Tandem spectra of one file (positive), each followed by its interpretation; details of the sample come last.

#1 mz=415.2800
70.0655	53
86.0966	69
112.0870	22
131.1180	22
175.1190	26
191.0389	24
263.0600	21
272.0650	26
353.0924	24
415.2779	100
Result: Small ions: 131.1180 C6H15N2O+, 112.0870 C5H10N3+, 86.0966 C5H12N+, 70.0655 C4H8N+. Possible markers: 86.0966 (leucine or isoleucine immonium), 70.0655 (proline immonium). No confident formula. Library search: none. It comes off at 19 s.

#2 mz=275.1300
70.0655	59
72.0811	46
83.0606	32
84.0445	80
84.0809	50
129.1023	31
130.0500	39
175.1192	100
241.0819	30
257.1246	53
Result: Small ions: 84.0809 C5H10N+, 83.0606 C4H7N2+, 72.0811 C4H10N+, 70.0655 C4H8N+. Possible markers: 84.0809 (lysine or pipecolate immonium), 70.0655 (proline immonium). No confident formula. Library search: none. It comes off at 20 s.

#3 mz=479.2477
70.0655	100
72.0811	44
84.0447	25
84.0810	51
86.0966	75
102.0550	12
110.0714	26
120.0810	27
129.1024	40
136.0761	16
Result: C23H35N4O7+; most likely C23H34N4O7 as [M+H]+. No structure assigned. A better scan would help confirm this. It comes off at 151 s.
Peaks: 70.0655 C4H8N+ | 72.0811 C4H10N+ | 84.0447 C4H6NO+ | 84.0810 C5H10N+ | 86.0966 C5H12N+ | 102.0550 C4H8NO2+ | 110.0714 C5H8N3+ | 120.0810 C8H10N+ | 129.1024 C6H13N2O+ | 136.0761 C8H10NO+

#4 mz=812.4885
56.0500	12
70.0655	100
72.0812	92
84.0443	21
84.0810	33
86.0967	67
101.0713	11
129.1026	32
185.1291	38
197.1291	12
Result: Small ions: 129.1026 C6H13N2O+, 101.0713 C4H9N2O+, 86.0967 C5H12N+, 84.0810 C5H10N+, 84.0443 C4H6NO+, 72.0812 C4H10N+, 70.0655 C4H8N+, 56.0500 C3H6N+. Possible markers: 86.0967 (leucine or isoleucine immonium), 84.0810 (lysine or pipecolate immonium), 84.0443 (glutamate or glutamine fragment). No confident formula. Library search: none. It comes off at 176 s.

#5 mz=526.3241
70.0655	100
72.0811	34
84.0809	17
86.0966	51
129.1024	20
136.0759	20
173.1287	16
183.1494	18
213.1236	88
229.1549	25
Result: C25H44N5O7+; most likely C25H43N5O7 as [M+H]+. No structure assigned. Class: Polypeptides. A better scan would help confirm this. It comes off at 176 s.
Peaks: 70.0655 C4H8N+ | 72.0811 C4H10N+ | 84.0809 C5H10N+ | 86.0966 C5H12N+ | 129.1024 C6H13N2O+ | 136.0759 C8H10NO+ | 173.1287 C8H17N2O2+ | 183.1494 C10H19N2O+ | 213.1236 C10H17N2O3+ | 229.1549 C11H21N2O3+
Possible structures for C25H43N5O7 [M+H]+ (probability): CC(C)CC(N)C(=O)N1CCCC1C(=O)N1CCCC1C(=O)NC(C(=O)NC(C(=O)O)C(C)O)C(C)C (in silico), p=0.10 | CCC(C)C(N)C(=O)N1CCCC1C(=O)N1CCCC1C(=O)NC(C(=O)NC(C(=O)O)C(C)O)C(C)C (in silico), p=0.03 | other, p=0.87

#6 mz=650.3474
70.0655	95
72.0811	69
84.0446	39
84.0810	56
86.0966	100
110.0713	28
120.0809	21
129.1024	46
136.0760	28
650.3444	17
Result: Small ions: 136.0760 C8H10NO+, 129.1024 C6H13N2O+, 120.0809 C8H10N+, 110.0713 C5H8N3+, 86.0966 C5H12N+, 84.0810 C5H10N+, 84.0446 C4H6NO+, 72.0811 C4H10N+, 70.0655 C4H8N+. Possible markers: 136.0760 (tyrosine immonium), 120.0809 (phenylalanine immonium), 110.0713 (histidine immonium). No confident formula. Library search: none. It comes off at 177 s.

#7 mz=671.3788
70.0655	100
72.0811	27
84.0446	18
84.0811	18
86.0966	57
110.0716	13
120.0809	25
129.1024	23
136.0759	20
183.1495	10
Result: Small ions: 136.0759 C8H10NO+, 129.1024 C6H13N2O+, 120.0809 C8H10N+, 110.0716 C5H8N3+, 86.0966 C5H12N+, 84.0811 C5H10N+, 84.0446 C4H6NO+, 72.0811 C4H10N+, 70.0655 C4H8N+. Possible markers: 136.0759 (tyrosine immonium), 120.0809 (phenylalanine immonium), 86.0966 (leucine or isoleucine immonium). No confident formula. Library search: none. It comes off at 192 s.

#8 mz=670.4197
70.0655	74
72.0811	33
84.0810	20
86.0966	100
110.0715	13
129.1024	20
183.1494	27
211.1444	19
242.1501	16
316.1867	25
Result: Small ions: 129.1024 C6H13N2O+, 110.0715 C5H8N3+, 86.0966 C5H12N+, 84.0810 C5H10N+, 72.0811 C4H10N+, 70.0655 C4H8N+. Possible markers: 86.0966 (leucine or isoleucine immonium), 84.0810 (lysine or pipecolate immonium), 70.0655 (proline immonium). No confident formula. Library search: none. It comes off at 202 s.

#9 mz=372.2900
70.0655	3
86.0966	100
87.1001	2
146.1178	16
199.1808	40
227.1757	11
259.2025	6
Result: Best ion formula, uncertain: C24H38NO2+. This ion alone may not settle the call. It comes off at 224 s.
Peaks: 86.0966 C5H12N+ | 146.1178 C7H16NO2+

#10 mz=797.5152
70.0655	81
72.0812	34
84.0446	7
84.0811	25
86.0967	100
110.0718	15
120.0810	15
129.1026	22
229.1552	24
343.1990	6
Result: Small ions: 129.1026 C6H13N2O+, 120.0810 C8H10N+, 110.0718 C5H8N3+, 86.0967 C5H12N+, 84.0811 C5H10N+, 84.0446 C4H6NO+, 72.0812 C4H10N+, 70.0655 C4H8N+. Possible markers: 110.0718 (histidine immonium), 86.0967 (leucine or isoleucine immonium), 84.0811 (lysine or pipecolate immonium). No confident formula. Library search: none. It comes off at 226 s.

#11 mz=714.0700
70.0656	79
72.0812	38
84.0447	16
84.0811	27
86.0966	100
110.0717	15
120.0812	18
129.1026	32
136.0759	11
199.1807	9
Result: Small ions: 136.0759 C8H10NO+, 129.1026 C6H13N2O+, 120.0812 C8H10N+, 110.0717 C5H8N3+, 86.0966 C5H12N+, 84.0811 C5H10N+, 84.0447 C4H6NO+, 72.0812 C4H10N+, 70.0656 C4H8N+. Possible markers: 120.0812 (phenylalanine immonium), 86.0966 (leucine or isoleucine immonium), 84.0811 (lysine or pipecolate immonium). No confident formula. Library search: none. It comes off at 229 s.

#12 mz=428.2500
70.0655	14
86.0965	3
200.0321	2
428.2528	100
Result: C22H35N3NaO4+; most likely C22H35N3O4 as [M+Na]+. No structure assigned. This ion alone may not settle the call. It comes off at 237 s.
Peaks: 70.0655 C4H8N+ | 86.0965 C5H12N+ | 200.0321 C9H7NNaO3+ | 428.2528 precursor

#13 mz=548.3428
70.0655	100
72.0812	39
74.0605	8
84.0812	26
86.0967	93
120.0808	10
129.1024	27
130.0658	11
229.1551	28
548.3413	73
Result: Small ions: 130.0658 C9H8N+, 129.1024 C6H13N2O+, 120.0808 C8H10N+, 86.0967 C5H12N+, 84.0812 C5H10N+, 74.0605 C3H8NO+, 72.0812 C4H10N+, 70.0655 C4H8N+. Possible markers: 86.0967 (leucine or isoleucine immonium), 84.0812 (lysine or pipecolate immonium), 70.0655 (proline immonium). No confident formula. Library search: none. It comes off at 237 s.

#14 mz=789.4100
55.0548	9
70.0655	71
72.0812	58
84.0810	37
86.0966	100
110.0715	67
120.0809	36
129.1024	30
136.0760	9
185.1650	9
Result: Small ions: 136.0760 C8H10NO+, 129.1024 C6H13N2O+, 120.0809 C8H10N+, 110.0715 C5H8N3+, 86.0966 C5H12N+, 84.0810 C5H10N+, 72.0812 C4H10N+, 70.0655 C4H8N+, 55.0548 C4H7+. Possible markers: 120.0809 (phenylalanine immonium), 110.0715 (histidine immonium), 86.0966 (leucine or isoleucine immonium). No confident formula. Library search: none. It comes off at 278 s.

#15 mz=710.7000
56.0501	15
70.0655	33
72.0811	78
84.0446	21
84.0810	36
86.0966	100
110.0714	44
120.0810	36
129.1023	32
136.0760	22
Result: Small ions: 136.0760 C8H10NO+, 129.1023 C6H13N2O+, 120.0810 C8H10N+, 110.0714 C5H8N3+, 86.0966 C5H12N+, 84.0810 C5H10N+, 84.0446 C4H6NO+, 72.0811 C4H10N+, 70.0655 C4H8N+, 56.0501 C3H6N+. Possible markers: 136.0760 (tyrosine immonium), 120.0810 (phenylalanine immonium), 110.0714 (histidine immonium). No confident formula. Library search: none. It comes off at 290 s.

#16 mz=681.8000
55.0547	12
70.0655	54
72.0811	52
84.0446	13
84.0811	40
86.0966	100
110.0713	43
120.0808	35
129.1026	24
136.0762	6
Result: Small ions: 136.0762 C8H10NO+, 129.1026 C6H13N2O+, 120.0808 C8H10N+, 110.0713 C5H8N3+, 86.0966 C5H12N+, 84.0811 C5H10N+, 84.0446 C4H6NO+, 72.0811 C4H10N+, 70.0655 C4H8N+, 55.0547 C4H7+. Possible markers: 120.0808 (phenylalanine immonium), 110.0713 (histidine immonium), 86.0966 (leucine or isoleucine immonium). No confident formula. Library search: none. It comes off at 312 s.

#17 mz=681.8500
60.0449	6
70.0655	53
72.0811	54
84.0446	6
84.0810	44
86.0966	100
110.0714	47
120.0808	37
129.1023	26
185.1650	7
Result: Small ions: 129.1023 C6H13N2O+, 120.0808 C8H10N+, 110.0714 C5H8N3+, 86.0966 C5H12N+, 84.0810 C5H10N+, 84.0446 C4H6NO+, 72.0811 C4H10N+, 70.0655 C4H8N+, 60.0449 C2H6NO+. Possible markers: 120.0808 (phenylalanine immonium), 110.0714 (histidine immonium), 86.0966 (leucine or isoleucine immonium). No confident formula. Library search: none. It comes off at 323 s.

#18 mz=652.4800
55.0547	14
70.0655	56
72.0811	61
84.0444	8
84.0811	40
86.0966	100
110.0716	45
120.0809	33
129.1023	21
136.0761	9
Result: Small ions: 136.0761 C8H10NO+, 129.1023 C6H13N2O+, 120.0809 C8H10N+, 110.0716 C5H8N3+, 86.0966 C5H12N+, 84.0811 C5H10N+, 84.0444 C4H6NO+, 72.0811 C4H10N+, 70.0655 C4H8N+, 55.0547 C4H7+. Possible markers: 120.0809 (phenylalanine immonium), 110.0716 (histidine immonium), 86.0966 (leucine or isoleucine immonium). Tentative formulas, best first: C38H62N5O4+, score 0.12. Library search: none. It comes off at 324 s.

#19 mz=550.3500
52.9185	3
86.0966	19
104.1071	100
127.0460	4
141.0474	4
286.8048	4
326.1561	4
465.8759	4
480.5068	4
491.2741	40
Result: Small ions: 104.1071 C5H14NO+, 86.0966 C5H12N+. Possible markers: 104.1071 (choline), 86.0966 (leucine or isoleucine immonium). No confident formula. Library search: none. It comes off at 345 s.

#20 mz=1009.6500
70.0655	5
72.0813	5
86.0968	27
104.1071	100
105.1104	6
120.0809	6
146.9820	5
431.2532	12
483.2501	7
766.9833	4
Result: Small ions: 120.0809 C8H10N+, 104.1071 C5H14NO+, 86.0968 C5H12N+. Possible markers: 104.1071 (choline), 86.0968 (leucine or isoleucine immonium). No confident formula. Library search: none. It comes off at 365 s.

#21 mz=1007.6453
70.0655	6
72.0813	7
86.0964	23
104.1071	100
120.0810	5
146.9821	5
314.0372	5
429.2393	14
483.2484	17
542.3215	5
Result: Small ions: 104.1071 C5H14NO+, 86.0964 C5H12N+, 72.0813 C4H10N+, 70.0655 C4H8N+. Possible markers: 104.1071 (choline), 86.0964 (leucine or isoleucine immonium). No confident formula. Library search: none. It comes off at 366 s.

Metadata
Source: Mus musculus
Acquired on: Q Exactive
Method: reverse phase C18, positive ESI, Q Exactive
Extract: methanol-water (1:1)
Dataset: ABX 3D Mouse Plates 1-16
